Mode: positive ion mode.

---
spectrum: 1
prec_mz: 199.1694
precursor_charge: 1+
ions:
  55.055: 184  # C4H7+ (C8H16O2 lost)
  57.071: 213  # C4H9+ (C8H14O2 lost)
  67.055: 139  # C5H7+ (C7H16O2 lost)
  69.071: 550  # C5H9+ (C7H14O2 lost)
  71.050: 150  # C4H7O+ (C8H16O lost)
  71.086: 115  # C5H11+ (C7H12O2 lost)
  79.055: 99  # C6H7+ (C6H16O2 lost)
  81.071: 314  # C6H9+ (C6H14O2 lost)
  83.086: 344  # C6H11+ (C6H12O2 lost)
  85.065: 149  # C5H9O+ (C7H14O lost)
  93.070: 211  # C7H9+ (C5H14O2 lost)
  95.050: 158  # C6H7O+ (C6H16O lost)
  95.086: 271  # C7H11+ (C5H12O2 lost)
  97.065: 210  # C6H9O+ (C6H14O lost)
  97.102: 240  # C7H13+ (C5H10O2 lost)
  102.092: 91
  107.086: 284  # C8H11+ (C4H12O2 lost)
  109.102: 107  # C8H13+ (C4H10O2 lost)
  111.045: 117
  111.081: 123  # C7H11O+ (C5H12O lost)
  111.117: 269  # C8H15+ (C4H8O2 lost)
  121.102: 313  # C9H13+ (C3H10O2 lost)
  123.044: 92
  123.081: 328
  123.117: 98  # C9H15+ (C3H8O2 lost)
  125.097: 95  # C8H13O+ (C4H10O lost)
  135.117: 185  # C10H15+ (C2H8O2 lost)
  139.076: 76
  139.112: 96  # C9H15O+ (C3H8O lost)
  140.047: 620
  155.071: 145
  158.154: 1000
  163.148: 234  # C12H19+ (2 H2O lost)
  181.123: 85
  181.159: 121  # C12H21O+ (H2O lost)
  199.170: 104  # C12H23O2+ (precursor)
Interpretation: C12H23O2+; most likely C12H22O2 as [M+H]+. No structure assigned. Confidence 0.99. tR 851 s.
Structure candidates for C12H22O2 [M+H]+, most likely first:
- 5-Dodecanolide, CCCCCCCC1CCCC(=O)O1 0.20
- 2E-Decenyl acetate, CCCCCCCC=CCOC(C)=O 0.07
- Allyl nonanoate, C=CCOC(=O)CCCCCCCC 0.05
- none of these 0.68

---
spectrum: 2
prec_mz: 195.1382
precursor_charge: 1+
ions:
  57.071: 197  # C4H9+ (C8H10O2 lost)
  67.055: 88  # C5H7+ (C7H12O2 lost)
  69.071: 84  # C5H9+ (C7H10O2 lost)
  79.055: 134  # C6H7+ (C6H12O2 lost)
  81.071: 160  # C6H9+ (C6H10O2 lost)
  83.050: 58  # C5H7O+ (C7H12O lost)
  83.086: 68  # C6H11+ (C6H8O2 lost)
  89.060: 60
  93.071: 242  # C7H9+ (C5H10O2 lost)
  95.086: 210  # C7H11+ (C5H8O2 lost)
  97.065: 82  # C6H9O+ (C6H10O lost)
  107.086: 186  # C8H11+ (C4H8O2 lost)
  109.102: 263  # C8H13+ (C4H6O2 lost)
  111.081: 193  # C7H11O+ (C5H8O lost)
  121.102: 147  # C9H13+ (C3H6O2 lost)
  123.081: 65  # C8H11O+ (C4H8O lost)
  125.097: 72  # C8H13O+ (C4H6O lost)
  133.102: 73  # C10H13+ (C2H6O2 lost)
  135.081: 71  # C9H11O+ (C3H8O lost)
  135.117: 375  # C10H15+ (C2H4O2 lost)
  137.096: 126  # C9H13O+ (C3H6O lost)
  139.076: 87  # C8H11O2+ (C4H8 lost)
  145.029: 557
  149.097: 79  # C10H13O+ (C2H6O lost)
  149.133: 205  # C11H17+ (CH2O2 lost)
  153.092: 81  # C9H13O2+ (C3H6 lost)
  153.128: 62  # C10H17O+ (C2H2O lost)
  159.117: 100  # C12H15+ (2 H2O lost)
  163.039: 141
  167.143: 106  # C11H19O+ (CO lost)
  177.055: 1000
  177.091: 66
  177.128: 109  # C12H17O+ (H2O lost)
  177.164: 141
  178.058: 66
  195.138: 227  # C12H19O2+ (precursor)
Interpretation: Ion formula C12H19O2+; adduct and structure open. Confidence 1.00. tR 851 s.

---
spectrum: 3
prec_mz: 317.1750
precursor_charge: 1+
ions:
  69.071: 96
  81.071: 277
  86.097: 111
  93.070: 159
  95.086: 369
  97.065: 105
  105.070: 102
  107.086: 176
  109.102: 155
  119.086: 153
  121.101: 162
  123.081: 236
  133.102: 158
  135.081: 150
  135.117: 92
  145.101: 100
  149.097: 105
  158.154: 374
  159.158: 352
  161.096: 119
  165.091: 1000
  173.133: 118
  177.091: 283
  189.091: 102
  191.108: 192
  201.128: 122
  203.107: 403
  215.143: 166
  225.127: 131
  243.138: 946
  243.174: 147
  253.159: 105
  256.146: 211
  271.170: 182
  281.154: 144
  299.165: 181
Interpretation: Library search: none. Formula: undetermined. Precursor loses H2O to 299.165, 2 H2O to 281.154, CH2O2 to 271.170, CH2O2 + H2O to 253.159. Low-mass fragments fit 173.133 C13H17+, 145.101 C11H13+, 135.117 C10H15+, 133.102 C10H13+, 121.101 C9H13+, 119.086 C9H11+, 109.102 C8H13+, 107.086 C8H11+, 105.070 C8H9+, 95.086 C7H11+, 93.070 C7H9+, 86.097 C5H12N+, 81.071 C6H9+, 69.071 C5H9+. tR 851 s.

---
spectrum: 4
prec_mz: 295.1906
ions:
  67.055: 204  # C5H7+
  71.086: 205  # C5H11+
  81.071: 341  # C6H9+
  83.086: 174  # C6H11+
  93.071: 239  # C7H9+
  95.086: 278  # C7H11+
  99.081: 310  # C6H11O+ (C11H16O3 lost)
  107.086: 208  # C8H11+ (C9H16O4 lost)
  109.102: 259  # C8H13+ (C9H14O4 lost)
  111.045: 174  # C6H7O2+ (C11H20O2 lost)
  111.081: 149  # C7H11O+ (C10H16O3 lost)
  119.086: 154  # C9H11+ (C8H16O4 lost)
  121.102: 346  # C9H13+ (C8H14O4 lost)
  123.045: 869  # C7H7O2+ (C10H20O2 lost)
  123.081: 210  # C8H11O+ (C9H16O3 lost)
  123.117: 146  # C9H15+ (C8H12O4 lost)
  125.097: 153  # C8H13O+ (C9H14O3 lost)
  133.102: 212  # C10H13+ (C7H14O4 lost)
  135.117: 308  # C10H15+ (C7H12O4 lost)
  137.060: 704  # C8H9O2+ (C9H18O2 lost)
  137.096: 117  # C9H13O+ (C8H14O3 lost)
  147.117: 195  # C11H15+ (C6H12O4 lost)
  149.133: 183  # C11H17+ (C6H10O4 lost)
  151.112: 303  # C10H15O+ (C7H12O3 lost)
  159.117: 118  # C12H15+ (C5H12O4 lost)
  161.133: 167  # C12H17+ (C5H10O4 lost)
  163.076: 151  # C10H11O2+ (C7H16O2 lost)
  163.112: 191  # C11H15O+ (C6H12O3 lost)
  165.128: 110  # C11H17O+ (C6H10O3 lost)
  195.139: 157  # C12H19O2+ (C5H8O2 lost)
  231.175: 204  # C16H23O+ (CH2O2 + H2O lost)
  249.186: 258  # C16H25O2+ (CH2O2 lost)
  259.170: 137  # C17H23O2+ (2 H2O lost)
  259.206: 161
  277.181: 1000  # C17H25O3+ (H2O lost)
  277.217: 740
Interpretation: C17H27O4+; most likely C17H26O4 as [M+H]+. No structure assigned. Confidence 0.87. tR 855 s.
Structure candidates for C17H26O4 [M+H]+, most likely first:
- O=C(O)CCCCCCCCCCc1cc(O)cc(O)c1 (in silico) 0.17
- 11-(3,4-dihydroxyphenyl)undecanoic acid, O=C(O)CCCCCCCCCCc1ccc(O)c(O)c1 0.08
- none of these 0.75

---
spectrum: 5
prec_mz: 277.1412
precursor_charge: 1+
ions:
  55.055: 66  # C4H7+
  67.055: 159  # C5H7+
  69.071: 108  # C5H9+
  71.086: 60  # C5H11+
  79.055: 149  # C6H7+ (C8H15NaO4 lost)
  81.071: 252  # C6H9+ (C8H13NaO4 lost)
  83.086: 66  # C6H11+ (C8H11NaO4 lost)
  91.055: 78  # C7H7+ (C7H15NaO4 lost)
  93.071: 295  # C7H9+ (C7H13NaO4 lost)
  95.086: 191  # C7H11+ (C7H11NaO4 lost)
  105.071: 90  # C8H9+ (C6H13NaO4 lost)
  107.086: 234  # C8H11+ (C6H11NaO4 lost)
  109.102: 114  # C8H13+ (C6H9NaO4 lost)
  111.045: 108  # C6H7O2+ (C8H15NaO2 lost)
  119.086: 112  # C9H11+ (C5H11NaO4 lost)
  121.102: 353  # C9H13+ (C5H9NaO4 lost)
  123.043: 246  # C5H8NaO2+ (C9H14O2 lost)
  123.081: 132  # C8H11O+ (C6H11NaO3 lost)
  123.117: 60  # C9H15+ (C5H7NaO4 lost)
  131.086: 61  # C10H11+ (C4H11NaO4 lost)
  133.101: 100  # C10H13+ (C4H9NaO4 lost)
  135.117: 282  # C10H15+ (C4H7NaO4 lost)
  137.060: 662  # C8H9O2+ (C6H13NaO2 lost)
  147.118: 95  # C11H15+ (C3H7NaO4 lost)
  149.096: 62  # C10H13O+ (C4H9NaO3 lost)
  149.133: 123  # C11H17+ (C3H5NaO4 lost)
  159.117: 103  # C12H15+ (C2H7NaO4 lost)
  161.097: 56  # C11H13O+ (C3H9NaO3 lost)
  163.112: 60  # C11H15O+ (C3H7NaO3 lost)
  165.053: 52  # C7H10NaO3+ (C7H12O lost)
  171.117: 57  # C13H15+ (CH7NaO4 lost)
  175.112: 58  # C12H15O+ (C2H7NaO3 lost)
  175.148: 57  # C13H19+ (CH3NaO4 lost)
  177.128: 60  # C12H17O+ (C2H5NaO3 lost)
  259.109: 155
  277.142: 1000  # C14H22NaO4+ (precursor)
Interpretation: Ion formula probably C14H22NaO4+. A better scan would help confirm this. Confidence 0.72. tR 855 s.

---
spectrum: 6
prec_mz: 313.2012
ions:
  67.055: 226  # C5H7+
  69.071: 164  # C5H9+
  71.086: 245  # C5H11+
  81.071: 293  # C6H9+
  83.086: 181  # C6H11+
  93.070: 210  # C7H9+
  95.086: 352  # C7H11+
  97.065: 181  # C6H9O+
  99.045: 248  # C5H7O2+
  99.081: 438  # C6H11O+
  107.086: 268  # C8H11+
  109.102: 341  # C8H13+
  111.045: 149  # C6H7O2+
  111.081: 268  # C7H11O+
  119.086: 182  # C9H11+ (C8H18O5 lost)
  121.102: 386  # C9H13+ (C8H16O5 lost)
  123.081: 326  # C8H11O+ (C9H18O4 lost)
  123.117: 170  # C9H15+ (C8H14O5 lost)
  125.096: 234  # C8H13O+ (C9H16O4 lost)
  133.102: 286  # C10H13+ (C7H16O5 lost)
  135.117: 367  # C10H15+ (C7H14O5 lost)
  137.060: 654  # C8H9O2+ (C9H20O3 lost)
  137.097: 194  # C9H13O+ (C8H16O4 lost)
  141.128: 400  # C9H17O+ (C8H12O4 lost)
  147.117: 200  # C11H15+ (C6H14O5 lost)
  149.133: 184  # C11H17+ (C6H12O5 lost)
  151.112: 186  # C10H15O+ (C7H14O4 lost)
  161.133: 194  # C12H17+ (C5H12O5 lost)
  163.112: 229  # C11H15O+ (C6H14O4 lost)
  169.123: 252  # C10H17O2+ (C7H12O3 lost)
  195.138: 222  # C12H19O2+ (C5H10O3 lost)
  231.175: 217  # C16H23O+ (CH6O4 lost)
  249.186: 267  # C16H25O2+ (CH2O2 + H2O lost)
  277.181: 935  # C17H25O3+ (2 H2O lost)
  277.217: 1000
  295.228: 740
Interpretation: C17H29O5+; most likely C17H28O5 as [M+H]+. No structure assigned. Confidence 0.77. tR 855 s.

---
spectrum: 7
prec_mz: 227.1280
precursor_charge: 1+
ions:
  57.071: 215  # C4H9+ (C8H10O4 lost)
  67.055: 260  # C5H7+ (C7H12O4 lost)
  69.071: 299  # C5H9+ (C7H10O4 lost)
  71.050: 281  # C4H7O+ (C8H12O3 lost)
  81.071: 338  # C6H9+ (C6H10O4 lost)
  83.086: 174  # C6H11+ (C6H8O4 lost)
  85.066: 1000  # C5H9O+ (C7H10O3 lost)
  93.071: 303  # C7H9+ (C5H10O4 lost)
  95.086: 308  # C7H11+ (C5H8O4 lost)
  97.066: 189  # C6H9O+ (C6H10O3 lost)
  107.086: 410  # C8H11+ (C4H8O4 lost)
  109.065: 281  # C7H9O+ (C5H10O3 lost)
  109.102: 272  # C8H13+ (C4H6O4 lost)
  111.045: 221  # C6H7O2+ (C6H12O2 lost)
  111.081: 139  # C7H11O+ (C5H8O3 lost)
  119.086: 231  # C9H11+ (C3H8O4 lost)
  121.102: 679  # C9H13+ (C3H6O4 lost)
  123.081: 493  # C8H11O+ (C4H8O3 lost)
  123.117: 194  # C9H15+ (C3H4O4 lost)
  131.086: 583  # C10H11+ (C2H8O4 lost)
  135.081: 162  # C9H11O+ (C3H8O3 lost)
  135.117: 315  # C10H15+ (C2H4O4 lost)
  137.096: 186  # C9H13O+ (C3H6O3 lost)
  139.112: 156  # C9H15O+ (C3H4O3 lost)
  145.101: 350  # C11H13+ (CH6O4 lost)
  149.096: 774  # C10H13O+ (C2H6O3 lost)
  149.133: 160  # C11H17+ (CH2O4 lost)
  163.112: 497  # C11H15O+ (CH2O2 + H2O lost)
  167.071: 156  # C9H11O3+ (C3H8O lost)
  167.107: 546  # C10H15O2+ (C2H4O2 lost)
  169.086: 269  # C9H13O3+ (C3H6O lost)
  191.107: 806  # C12H15O2+ (2 H2O lost)
  191.143: 177
  209.118: 499  # C12H17O3+ (H2O lost)
  209.154: 283
  227.127: 175  # C12H19O4+ (precursor)
Interpretation: [M+H]+ of C12H18O4; probably 12-hydroxyjasmonic acid, O=C(O)CC1CCC(=O)C1CC=CCCO or a near isomer. Class: Fatty Acyls. Confidence 0.79. tR 856 s.
Structure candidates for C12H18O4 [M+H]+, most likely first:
- 12-hydroxyjasmonic acid, O=C(O)CC1CCC(=O)C1CC=CCCO 0.42
- 5-[2-(5-acetyloxolan-2-yl)ethyl]oxolan-2-one, CC(=O)C1CCC(CCC2CCC(=O)O2)O1 0.03
- none of these 0.55

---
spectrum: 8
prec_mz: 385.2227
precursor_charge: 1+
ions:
  81.071: 380  # C6H9+
  93.071: 380  # C7H9+
  95.086: 727  # C7H11+
  97.065: 412  # C6H9O+
  105.070: 313  # C8H9+
  107.086: 628  # C8H11+
  109.065: 303  # C7H9O+
  109.102: 521  # C8H13+
  111.081: 283  # C7H11O+
  113.060: 387  # C6H9O2+
  119.086: 410  # C9H11+
  121.101: 352  # C9H13+
  123.081: 976  # C8H11O+
  125.096: 325  # C8H13O+
  133.101: 482  # C10H13+
  135.081: 319  # C9H11O+
  135.117: 607  # C10H15+
  137.096: 468  # C9H13O+
  141.091: 391  # C8H13O2+
  149.096: 258  # C10H13O+
  151.076: 377  # C9H11O2+
  151.112: 957  # C10H15O+
  161.096: 271  # C11H13O+
  163.112: 322  # C11H15O+
  165.091: 304  # C10H13O2+
  169.086: 795  # C9H13O3+
  175.149: 256  # C13H19+
  179.107: 753  # C11H15O2+
  203.144: 810  # C14H19O+ (C6H14O6 lost)
  221.154: 1000  # C14H21O2+ (C6H12O5 lost)
  227.143: 283
  245.155: 334
  263.164: 586  # C16H23O3+ (C4H10O4 lost)
  285.185: 277  # C19H25O2+ (CH8O5 lost)
  303.196: 437  # C19H27O3+ (CH6O4 lost)
  349.201: 321  # C20H29O5+ (2 H2O lost)
Interpretation: C20H33O7+; most likely C20H32O7 as [M+H]+. No structure assigned. Confidence 0.79. tR 856 s.

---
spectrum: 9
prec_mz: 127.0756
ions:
  53.039: 28
  55.055: 93  # C4H7+ (C3H4O2 lost)
  57.034: 181  # C3H5O+ (C4H6O lost)
  57.071: 212  # C4H9+ (C3H2O2 lost)
  59.050: 17
  67.055: 398  # C5H7+ (C2H4O2 lost)
  69.034: 22
  69.071: 369  # C5H9+ (C2H2O2 lost)
  71.013: 16
  71.050: 276  # C4H7O+ (C3H4O lost)
  71.086: 29
  79.055: 184  # C6H7+ (CH4O2 lost)
  81.034: 117  # C5H5O+ (C2H6O lost)
  81.071: 1000  # C6H9+ (CH2O2 lost)
  83.050: 103  # C5H7O+ (C2H4O lost)
  83.086: 38
  85.029: 65  # C4H5O2+ (C3H6 lost)
  85.065: 355  # C5H9O+ (C2H2O lost)
  87.045: 69  # C4H7O2+ (C3H4 lost)
  97.029: 32
  99.044: 17
  99.081: 97  # C6H11O+ (CO lost)
  109.029: 142
  109.065: 337  # C7H9O+ (H2O lost)
  109.102: 781
  110.037: 17
  110.105: 24
  127.076: 290  # C7H11O2+ (precursor)
Interpretation: C7H11O2+; most likely C7H10O2 as [M+H]+. No structure assigned. Confidence 0.88. tR 856 s.

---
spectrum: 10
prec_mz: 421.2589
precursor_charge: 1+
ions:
  81.071: 29
  84.082: 26
  93.071: 65  # C7H9+
  95.086: 323  # C7H11+
  107.086: 50  # C8H11+
  109.101: 31
  116.071: 50
  121.102: 38
  131.086: 25
  135.117: 27
  139.076: 77  # C8H11O2+
  145.102: 33
  147.117: 28
  159.117: 40  # C12H15+
  185.133: 34
  193.098: 42
  199.149: 102  # C15H19+
  201.164: 89  # C15H21+
  211.108: 40
  219.139: 24
  245.154: 42  # C16H21O2+ (C8H16O4 lost)
  247.169: 22
  278.187: 176
  292.227: 32
  293.227: 74  # C22H29+ (C2H8O6 lost)
  294.244: 23
  303.211: 35
  311.238: 28
  321.222: 222  # C23H29O+ (CH8O5 lost)
  329.247: 35
  339.233: 1000  # C23H31O2+ (CH6O4 lost)
  340.235: 29
  357.243: 450  # C23H33O3+ (CH2O2 + H2O lost)
  360.290: 63
  375.253: 24
  376.286: 30
Interpretation: C24H37O6+; most likely C24H36O6 as [M+H]+. No structure assigned. Class: Steroids and steroid derivatives. Confidence 0.87. tR 858 s.

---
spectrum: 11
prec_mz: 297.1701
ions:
  67.055: 357  # C5H7+
  71.050: 204  # C4H7O+
  81.071: 758  # C6H9+
  83.086: 210  # C6H11+
  87.045: 187  # C4H7O2+
  93.071: 259  # C7H9+
  95.050: 217  # C6H7O+
  95.086: 1000  # C7H11+
  97.065: 194  # C6H9O+
  97.102: 187  # C7H13+
  99.081: 305  # C6H11O+ (C10H14O4 lost)
  107.086: 318  # C8H11+ (C8H14O5 lost)
  109.065: 550  # C7H9O+ (C9H16O4 lost)
  109.102: 706  # C8H13+ (C8H12O5 lost)
  111.081: 188  # C7H11O+ (C9H14O4 lost)
  119.086: 212  # C9H11+ (C7H14O5 lost)
  121.102: 390  # C9H13+ (C7H12O5 lost)
  123.081: 444  # C8H11O+ (C8H14O4 lost)
  123.117: 392  # C9H15+ (C7H10O5 lost)
  133.102: 247  # C10H13+ (C6H12O5 lost)
  135.117: 352  # C10H15+ (C6H10O5 lost)
  137.097: 235  # C9H13O+ (C7H12O4 lost)
  139.076: 181  # C8H11O2+ (C8H14O3 lost)
  145.101: 229  # C11H13+ (C5H12O5 lost)
  147.117: 253  # C11H15+ (C5H10O5 lost)
  149.133: 180  # C11H17+ (C5H8O5 lost)
  159.117: 250  # C12H15+ (C4H10O5 lost)
  161.133: 311  # C12H17+ (C4H8O5 lost)
  165.128: 242  # C11H17O+ (C5H8O4 lost)
  173.133: 271  # C13H17+ (C3H8O5 lost)
  175.149: 358  # C13H19+ (C3H6O5 lost)
  201.164: 346  # C15H21+ (CH4O5 lost)
  215.180: 210
  261.186: 477
  279.197: 333
  279.233: 604
Interpretation: Ion formula C16H25O5+; adduct and structure open. A better scan would help confirm this. Confidence 0.95. tR 860 s.

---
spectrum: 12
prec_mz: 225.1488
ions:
  57.071: 189  # C4H9+ (C9H12O3 lost)
  67.055: 143  # C5H7+ (C8H14O3 lost)
  69.071: 213  # C5H9+ (C8H12O3 lost)
  71.050: 165  # C4H7O+ (C9H14O2 lost)
  81.071: 348  # C6H9+ (C7H12O3 lost)
  83.087: 138  # C6H11+ (C7H10O3 lost)
  85.066: 159  # C5H9O+ (C8H12O2 lost)
  93.071: 155  # C7H9+ (C6H12O3 lost)
  95.086: 555  # C7H11+ (C6H10O3 lost)
  97.065: 175  # C6H9O+ (C7H12O2 lost)
  107.086: 252  # C8H11+ (C5H10O3 lost)
  109.066: 229  # C7H9O+ (C6H12O2 lost)
  109.102: 377  # C8H13+ (C5H8O3 lost)
  119.086: 220  # C9H11+ (C4H10O3 lost)
  121.101: 297  # C9H13+ (C4H8O3 lost)
  123.081: 242  # C8H11O+ (C5H10O2 lost)
  123.117: 225  # C9H15+ (C4H6O3 lost)
  133.102: 184  # C10H13+ (C3H8O3 lost)
  137.097: 144  # C9H13O+ (C4H8O2 lost)
  147.045: 147
  147.117: 231  # C11H15+ (C2H6O3 lost)
  149.096: 185  # C10H13O+ (C3H8O2 lost)
  149.133: 265  # C11H17+ (C2H4O3 lost)
  151.076: 158  # C9H11O2+ (C4H10O lost)
  161.133: 224  # C12H17+ (CH2O2 + H2O lost)
  165.091: 1000  # C10H13O2+ (C3H8O lost)
  165.128: 354  # C11H17O+ (C2H4O2 lost)
  175.040: 319
  179.107: 164  # C11H15O2+ (C2H6O lost)
  179.144: 173  # C12H19O+ (CH2O2 lost)
  189.128: 186  # C13H17O+ (2 H2O lost)
  189.165: 240
  207.066: 576
  207.139: 664  # C13H19O2+ (H2O lost)
  207.175: 160
  225.149: 371  # C13H21O3+ (precursor)
Interpretation: C13H21O3+; most likely C13H20O3 as [M+H]+. No structure assigned. Confidence 0.79. tR 862 s.

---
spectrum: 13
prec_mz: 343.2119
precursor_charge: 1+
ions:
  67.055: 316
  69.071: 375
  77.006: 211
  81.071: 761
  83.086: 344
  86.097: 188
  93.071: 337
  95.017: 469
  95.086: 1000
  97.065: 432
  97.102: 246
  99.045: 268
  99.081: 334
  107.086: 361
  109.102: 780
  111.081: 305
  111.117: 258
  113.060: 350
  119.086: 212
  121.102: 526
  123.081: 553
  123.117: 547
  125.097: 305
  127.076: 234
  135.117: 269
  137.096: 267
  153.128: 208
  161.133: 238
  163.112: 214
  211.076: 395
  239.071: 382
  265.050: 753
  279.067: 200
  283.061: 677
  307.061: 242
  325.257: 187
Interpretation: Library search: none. Formula: undetermined. Low-mass fragments fit 161.133 C12H17+, 153.128 C10H17O+, 135.117 C10H15+, 123.117 C9H15+, 121.102 C9H13+, 119.086 C9H11+, 111.117 C8H15+, 109.102 C8H13+, 107.086 C8H11+, 97.102 C7H13+, 95.086 C7H11+, 93.071 C7H9+, 86.097 C5H12N+, 83.086 C6H11+, 81.071 C6H9+, 69.071 C5H9+, 67.055 C5H7+. Often a marker: 86.097 (leucine or isoleucine immonium); isomers are possible. tR 862 s.

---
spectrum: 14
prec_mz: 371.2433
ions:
  69.071: 139  # C5H9+
  73.048: 704
  81.071: 247  # C6H9+
  91.058: 817
  93.071: 147  # C7H9+
  95.086: 387  # C7H11+
  97.065: 169  # C6H9O+
  99.045: 121  # C5H7O2+
  99.081: 116  # C6H11O+
  107.086: 176  # C8H11+
  109.065: 115  # C7H9O+
  109.102: 269  # C8H13+
  121.102: 247  # C9H13+
  123.081: 269  # C8H11O+
  123.117: 519  # C9H15+
  125.097: 145  # C8H13O+
  133.101: 169  # C10H13+
  135.117: 175  # C10H15+
  137.097: 135  # C9H13O+
  139.112: 130  # C9H15O+
  141.091: 133  # C8H13O2+
  145.102: 126  # C11H13+
  147.117: 178  # C11H15+
  149.133: 143  # C11H17+
  157.101: 154  # C12H13+
  159.117: 193  # C12H15+
  169.086: 228  # C9H13O3+
  197.133: 111  # C15H17+ (C5H18O6 lost)
  211.149: 146
  285.010: 1000
  289.217: 138  # C19H29O2+ (CH6O4 lost)
  299.202: 127  # C20H27O2+ (H8O4 lost)
  317.209: 217
  335.236: 267
  353.248: 749
  355.071: 255
Interpretation: Ion formula C20H35O6+; adduct and structure open. This ion alone may not settle the call. Confidence 0.92. tR 863 s.

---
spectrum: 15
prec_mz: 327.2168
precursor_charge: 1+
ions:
  67.055: 423  # C5H7+
  69.071: 350  # C5H9+
  79.055: 365  # C6H7+
  81.071: 782  # C6H9+
  89.061: 428
  93.071: 520  # C7H9+
  95.050: 337  # C6H7O+
  95.086: 928  # C7H11+
  97.066: 500  # C6H9O+
  98.985: 938
  99.045: 350  # C5H7O2+
  99.081: 370  # C6H11O+
  107.086: 695  # C8H11+
  109.065: 443  # C7H9O+
  109.102: 631  # C8H13+
  111.081: 426  # C7H11O+
  119.086: 367  # C9H11+
  121.102: 992  # C9H13+
  123.081: 739  # C8H11O+
  125.097: 331  # C8H13O+
  131.086: 436  # C10H11+ (C8H20O5 lost)
  133.101: 474  # C10H13+ (C8H18O5 lost)
  135.117: 802  # C10H15+ (C8H16O5 lost)
  137.096: 490  # C9H13O+ (C9H18O4 lost)
  145.101: 311  # C11H13+ (C7H18O5 lost)
  147.117: 456  # C11H15+ (C7H16O5 lost)
  149.096: 330  # C10H13O+ (C8H18O4 lost)
  151.112: 344  # C10H15O+ (C8H16O4 lost)
  221.190: 320  # C15H25O+ (C3H6O4 lost)
  227.181: 312  # C17H23+ (CH8O5 lost)
  239.201: 353  # C15H27O2+ (C3H4O3 lost)
  245.191: 451  # C17H25O+ (CH6O4 lost)
  255.174: 300
  263.201: 809  # C17H27O2+ (CH2O2 + H2O lost)
  273.186: 1000  # C18H25O2+ (3 H2O lost)
  291.197: 755  # C18H27O3+ (2 H2O lost)
Interpretation: Ion formula probably C18H31O5+. Confidence 0.63. tR 863 s.

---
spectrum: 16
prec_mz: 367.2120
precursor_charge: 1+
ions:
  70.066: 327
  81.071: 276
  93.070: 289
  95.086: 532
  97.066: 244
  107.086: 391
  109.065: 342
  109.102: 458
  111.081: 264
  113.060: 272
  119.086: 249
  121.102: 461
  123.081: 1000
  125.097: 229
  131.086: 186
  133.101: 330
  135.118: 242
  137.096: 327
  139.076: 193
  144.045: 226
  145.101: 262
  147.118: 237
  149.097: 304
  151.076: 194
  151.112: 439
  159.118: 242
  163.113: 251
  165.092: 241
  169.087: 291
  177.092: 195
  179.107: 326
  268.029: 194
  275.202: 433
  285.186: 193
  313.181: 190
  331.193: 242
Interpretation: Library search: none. Formula: undetermined. Precursor loses 2 H2O to 331.193, 3 H2O to 313.181. Low-mass fragments fit 163.113 C11H15O+, 159.118 C12H15+, 149.097 C10H13O+, 147.118 C11H15+, 145.101 C11H13+, 135.118 C10H15+, 133.101 C10H13+, 131.086 C10H11+, 125.097 C8H13O+, 121.102 C9H13+, 119.086 C9H11+, 109.102 C8H13+, 107.086 C8H11+, 97.066 C6H9O+, 95.086 C7H11+, 93.070 C7H9+, 81.071 C6H9+, 70.066 C4H8N+. Often a marker: 70.066 (proline immonium); isomers are possible. tR 864 s.

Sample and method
Organism: Mus musculus
Acquired on: Q-Exactive
Study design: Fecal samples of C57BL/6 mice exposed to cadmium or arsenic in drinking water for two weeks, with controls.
Sample: method: nanoLC Q-Exactive positive DDA; material: feces; time: 2 weeks exposure; medium: drinking water; strain: C57BL/6
Project: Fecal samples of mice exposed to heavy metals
